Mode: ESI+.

{"spectrum": "F1", "precursor": 444.3328, "peak_mz": [57.072,89.060,119.084,121.064,133.086,147.078,165.089,177.117,199.072,209.120,221.139,233.187,271.154,277.215,299.159,315.180,321.233,399.249,403.216,427.213,427.305,444.331], "height": [1,3,2,4,4,1,6,2,1,3,1,3,1,6,1,35,1,10,1,4,64,100], "ion": ["","","","C8H9O+","","","","","","","","","","","","C16H27O6+","","","","","C24H43O6+ (NH3 lost)","C24H46NO6+ (precursor)"]}
Call: Likely CC(C)(C)CC(C)(C)c1ccc(OCCOCCOCCOCCOCCO)cc1 (C24H42O6, [M+NH4]+). Class: Benzene and substituted derivatives. Confidence 0.77. Retention 1.2 min.
Structure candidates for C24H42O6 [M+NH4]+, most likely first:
- CC(C)(C)CC(C)(C)c1ccc(OCCOCCOCCOCCOCCO)cc1, p=77%
- other, p=23%

{"spectrum": "F2", "precursor": 397.2018, "peak_mz": [95.050,101.023,105.070,107.086,111.044,119.085,129.054,133.064,133.101,135.080,145.101,149.096,157.101,161.095,171.117,173.097,199.112,207.102,217.121,263.127,380.311,397.202], "height": [1,3,1,9,1,13,2,11,2,25,2,4,2,2,3,2,5,22,3,21,4,100], "ion": ["","C4H5O3+","C8H9+","C8H11+","C6H7O2+","C9H11+","C6H9O3+","C9H9O+","C10H13+","C9H11O+","C11H13+","C10H13O+","C12H13+","","C13H15+","C12H13O+","C14H15O+","C12H15O3+","C14H17O2+","C15H19O4+","","C24H29O5+ (precursor)"]}
Call: Ion formula probably C24H29O5+. Confidence 0.58. Retention 1.2 min.
Structure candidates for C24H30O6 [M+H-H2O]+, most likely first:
- Dimethyldibenzylidene sorbitol, Cc1ccc(C2OC3COC(c4ccc(C)c(C)c4)OC3C(C(O)CO)O2)cc1C, p=10%
- Cc1cc(C)cc(C2OC3COC(c4cc(C)cc(C)c4)OC3C(C(O)CO)O2)c1, p=3%
- other, p=87%

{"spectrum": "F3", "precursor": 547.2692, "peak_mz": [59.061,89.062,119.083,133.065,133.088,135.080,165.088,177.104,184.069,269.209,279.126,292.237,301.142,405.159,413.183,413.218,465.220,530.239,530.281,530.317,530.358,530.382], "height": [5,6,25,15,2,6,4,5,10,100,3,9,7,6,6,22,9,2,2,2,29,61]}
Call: Ion formula probably C33H39O7+. Another ion of the same compound would help confirm this. Retention 1.3 min.

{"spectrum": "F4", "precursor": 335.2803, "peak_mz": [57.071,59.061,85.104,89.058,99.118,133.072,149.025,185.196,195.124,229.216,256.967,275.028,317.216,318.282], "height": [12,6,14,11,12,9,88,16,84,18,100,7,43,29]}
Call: Composition C18H39O5+; not identified further. A better scan would help confirm this. Retention 1.3 min.

{"spectrum": "F5", "precursor": 308.2795, "peak_mz": [57.073,71.087,85.103,89.060,133.086,141.162,151.096,290.336,291.253,308.280], "height": [3,4,4,19,8,1,65,1,100,33], "ion": ["","","","","","","C6H15O4+","","C16H35O4+ (NH3 lost)","C16H38NO4+ (precursor)"]}
Call: Ion formula probably C16H38NO4+. Confidence 0.69. Retention 1.2 min.
Structure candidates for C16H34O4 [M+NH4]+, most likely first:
- 2-[2-(2-decoxyethoxy)ethoxy]ethanol, CCCCCCCCCCOCCOCCOCCO, p=20%
- 2-[2-[2-(3-methylnonoxy)ethoxy]ethoxy]ethanol, CCCCCCC(C)CCOCCOCCOCCO, p=4%
- 2-[2-[2-(8-methylnonoxy)ethoxy]ethoxy]ethanol, CC(C)CCCCCCCOCCOCCOCCO, p=4%
- 2-[2-[2-(2-methylnonoxy)ethoxy]ethoxy]ethanol, CCCCCCCC(C)COCCOCCOCCO, p=3%
- other, p=69%

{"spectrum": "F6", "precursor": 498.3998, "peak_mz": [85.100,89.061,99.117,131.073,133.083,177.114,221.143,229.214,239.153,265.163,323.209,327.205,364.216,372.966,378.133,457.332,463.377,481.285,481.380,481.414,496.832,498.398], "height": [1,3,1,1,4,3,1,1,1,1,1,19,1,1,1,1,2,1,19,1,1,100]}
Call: Ion formula probably C25H56NO8+. A better scan would help confirm this. Retention 1.3 min.

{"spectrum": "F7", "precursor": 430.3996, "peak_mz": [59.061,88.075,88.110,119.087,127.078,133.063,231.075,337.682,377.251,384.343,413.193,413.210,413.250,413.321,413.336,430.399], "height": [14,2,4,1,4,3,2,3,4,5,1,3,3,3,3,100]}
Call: Fragments with one fitting formula: 88.075 C4H10NO+, 59.061 C2H7N2+. Retention 1.4 min.

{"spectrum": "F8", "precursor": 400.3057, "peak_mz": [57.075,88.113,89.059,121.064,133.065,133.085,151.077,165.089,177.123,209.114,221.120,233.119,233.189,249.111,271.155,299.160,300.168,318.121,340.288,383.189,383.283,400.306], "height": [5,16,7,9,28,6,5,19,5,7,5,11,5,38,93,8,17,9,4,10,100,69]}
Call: Composition C22H42NO5+; not identified further. A better scan would help confirm this. Retention 1.3 min.

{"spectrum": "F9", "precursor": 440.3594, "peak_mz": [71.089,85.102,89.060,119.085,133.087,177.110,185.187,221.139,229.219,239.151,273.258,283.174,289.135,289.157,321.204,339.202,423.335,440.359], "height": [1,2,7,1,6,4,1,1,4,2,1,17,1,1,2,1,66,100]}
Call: Composition C22H50NO7+; not identified further. A better scan would help confirm this. Retention 1.2 min.

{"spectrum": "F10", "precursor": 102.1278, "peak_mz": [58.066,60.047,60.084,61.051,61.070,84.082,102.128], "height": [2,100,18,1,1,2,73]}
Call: Ion formula probably C6H16N+. Retention 1.3 min.

{"spectrum": "F11", "precursor": 366.2643, "peak_mz": [88.077,88.113,91.055,135.113,191.145,238.246,240.271,274.228,279.091,303.274,313.260,330.307,330.319,331.263,331.280,348.289,349.200,349.242,349.267,349.287], "height": [2,100,3,1,1,2,2,4,4,2,1,1,4,8,2,24,2,1,3,3], "ion": ["","C5H14N+","","","","","","","","","","","","","","","","","",""]}
Call: Ion formula probably C21H36NO4+. A better scan would help confirm this. Confidence 0.84. Retention 1.2 min.

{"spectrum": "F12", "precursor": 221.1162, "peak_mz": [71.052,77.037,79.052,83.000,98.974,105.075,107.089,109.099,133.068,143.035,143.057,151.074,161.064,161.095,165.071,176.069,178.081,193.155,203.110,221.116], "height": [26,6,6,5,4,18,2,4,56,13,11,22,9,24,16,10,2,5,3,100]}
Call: Composition C13H17O3+; not identified further. A better scan would help confirm this. Retention 1.4 min.

{"spectrum": "F13", "precursor": 454.3744, "peak_mz": [57.075,59.064,71.084,85.104,89.060,133.086,176.130,177.111,195.123,221.136,229.212,239.146,243.239,273.248,283.177,287.264,359.028,413.263,419.286,437.347,437.393,454.375], "height": [1,1,1,1,7,8,1,5,1,2,1,2,1,3,34,1,1,2,2,40,1,100], "ion": ["","","","","C4H9O2+","C6H13O3+","","C8H17O4+","","","","","","","C12H27O7+","","","","","C23H49O7+ (NH3 lost)","","C23H52NO7+ (precursor)"]}
Call: [M+NH4]+ of C23H48O7; a weak lead is CCCCCCCCCCCOCCOCCOCCOCCOCCOCCO or something close to it. Class: Organooxygen compounds. Confidence 0.50. Retention 1.4 min.
Structure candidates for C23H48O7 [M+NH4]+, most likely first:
- CCCCCCCCCCCOCCOCCOCCOCCOCCOCCO, p=39%
- CCCCCCCCCC(C)OCCOCCOCCOCCOCCOCCO (in silico), p=3%
- other, p=58%

{"spectrum": "F14", "precursor": 634.4531, "peak_mz": [88.112,89.061,133.084,165.094,177.111,221.138,247.207,291.231,335.263,359.198,491.282,573.392,617.426,632.345,634.453], "height": [2,1,2,1,1,1,2,4,1,1,1,1,16,1,100], "ion": ["","","","","C8H17O4+","C10H21O5+","C17H27O+","C19H31O2+","","","C24H43O10+","","C33H61O10+ (NH3 lost)","","C33H64NO10+ (precursor)"]}
Call: [M+NH4]+ of C33H60O10; best candidate, uncertain: Nonoxynol-9, CCCCCCCCCc1ccc(OCCOCCOCCOCCOCCOCCOCCOCCOCCO)cc1. Class: Phenol ethers. Confidence 0.65. Retention 1.4 min.
Structure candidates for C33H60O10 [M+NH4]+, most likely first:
- Nonoxynol-9, CCCCCCCCCc1ccc(OCCOCCOCCOCCOCCOCCOCCOCCOCCO)cc1, p=65%
- CCC(C)CCC(CC)c1ccc(OCCOCCOCCOCCOCCOCCOCCOCCOCCO)cc1, p=7%
- CCC(C)CC(C)(CC)c1ccc(OCCOCCOCCOCCOCCOCCOCCOCCOCCO)cc1, p=6%
- CCCCCCC(C)(C)c1ccc(OCCOCCOCCOCCOCCOCCOCCOCCOCCO)cc1, p=4%
- other, p=18%

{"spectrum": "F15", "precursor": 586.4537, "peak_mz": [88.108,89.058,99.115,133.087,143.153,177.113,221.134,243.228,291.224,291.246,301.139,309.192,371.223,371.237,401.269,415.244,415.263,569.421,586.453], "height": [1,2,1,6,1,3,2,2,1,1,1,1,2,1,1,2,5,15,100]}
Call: Composition C29H64NO10+; not identified further. A better scan would help confirm this. Retention 1.4 min.

{"spectrum": "F16", "precursor": 502.3746, "peak_mz": [71.089,88.113,89.061,121.064,122.071,133.085,147.080,165.090,177.110,189.170,209.121,247.205,271.147,291.232,335.254,359.205,361.275,381.264,485.255,485.280,485.347,502.374], "height": [1,3,2,3,2,3,1,3,3,1,1,4,1,7,2,14,5,1,1,1,50,100], "ion": ["","","","C8H9O+","","","","C10H13O2+","","","","C17H27O+","","","","C18H31O7+","","","","","C27H49O7+ (NH3 lost)","C27H52NO7+ (precursor)"]}
Call: C27H52NO7+; most likely C27H48O7 as [M+NH4]+. No structure assigned. Class: Benzene and substituted derivatives. Confidence 0.89. Retention 1.4 min.
Structure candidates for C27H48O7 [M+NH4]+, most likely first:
- CCCCCCC(C)(C)c1ccc(OCCOCCOCCOCCOCCOCCO)cc1, p=13%
- CCCCCCCCCc1ccc(OCCOCCOCCOCCOCCOCCO)cc1, p=12%
- other, p=75%

{"spectrum": "F17", "precursor": 313.3222, "peak_mz": [60.047,71.088,91.055,142.158,149.023,172.169,184.169,201.196,205.086,313.323], "height": [1,1,5,10,6,17,1,1,2,100], "ion": ["","","C7H7+","C9H20N+","","C10H22NO+","C11H22NO+","","","C19H41N2O+ (precursor)"]}
Call: C19H41N2O+; most likely C19H40N2O as [M+H]+. No structure assigned. Class: Carboxylic acids and derivatives. Confidence 0.89. Retention 1.2 min.

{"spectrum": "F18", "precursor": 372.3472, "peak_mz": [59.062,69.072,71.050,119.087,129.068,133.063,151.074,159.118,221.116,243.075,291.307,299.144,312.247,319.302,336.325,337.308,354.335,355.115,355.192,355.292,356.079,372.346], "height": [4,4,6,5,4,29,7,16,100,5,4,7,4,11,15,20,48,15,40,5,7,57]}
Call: Ion formula probably C22H46NO3+. A better scan would help confirm this. Retention 1.4 min.

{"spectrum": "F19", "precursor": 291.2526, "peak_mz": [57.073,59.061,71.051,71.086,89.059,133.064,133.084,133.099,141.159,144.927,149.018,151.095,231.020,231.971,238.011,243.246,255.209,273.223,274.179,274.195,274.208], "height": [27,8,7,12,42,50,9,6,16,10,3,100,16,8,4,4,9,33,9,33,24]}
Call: C16H35O4+; most likely C16H34O4 as [M+H]+. No structure assigned. Retention 1.2 min.

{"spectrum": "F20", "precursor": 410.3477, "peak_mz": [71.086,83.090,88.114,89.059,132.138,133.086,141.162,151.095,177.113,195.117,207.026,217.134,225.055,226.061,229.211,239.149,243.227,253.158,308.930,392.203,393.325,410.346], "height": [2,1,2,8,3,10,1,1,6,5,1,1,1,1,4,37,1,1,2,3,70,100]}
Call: Composition C21H48NO6+; not identified further. A better scan would help confirm this. Retention 1.4 min.

{"spectrum": "F21", "precursor": 488.3609, "peak_mz": [57.073,89.059,119.086,121.064,133.085,135.080,165.092,177.110,177.125,209.115,233.188,253.142,271.153,277.215,315.182,321.239,359.206,415.212,471.277,471.334,486.811,488.359], "height": [1,2,4,3,4,1,4,2,1,2,4,2,1,7,1,2,21,11,7,46,1,100], "ion": ["","","C9H11+","C8H9O+","","","C10H13O2+","","","","","","","","","","C18H31O7+","","","C26H47O7+ (NH3 lost)","","C26H50NO7+ (precursor)"]}
Call: Likely CC(C)(C)CC(C)(C)c1ccc(OCCOCCOCCOCCOCCOCCO)cc1 (C26H46O7, [M+NH4]+). Class: Benzene and substituted derivatives. Confidence 0.77. Retention 1.2 min.
Structure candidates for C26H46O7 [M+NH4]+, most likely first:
- CC(C)(C)CC(C)(C)c1ccc(OCCOCCOCCOCCOCCOCCO)cc1, p=77%
- other, p=23%

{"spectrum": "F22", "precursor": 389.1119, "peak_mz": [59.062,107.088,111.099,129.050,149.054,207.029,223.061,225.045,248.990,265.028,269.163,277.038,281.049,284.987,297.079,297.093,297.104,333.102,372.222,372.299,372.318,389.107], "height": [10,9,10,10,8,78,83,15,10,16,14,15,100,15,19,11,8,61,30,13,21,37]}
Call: Likely siloxane background ion. A better scan would help confirm this. Confidence 0.93. Retention 1.4 min.

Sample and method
Run type: pooled QC
Method: positive mode QTOF
Data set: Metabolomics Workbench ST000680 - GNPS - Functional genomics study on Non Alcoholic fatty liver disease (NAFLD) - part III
Keywords: Metabolomics Workbench, ST000680, MS analysis
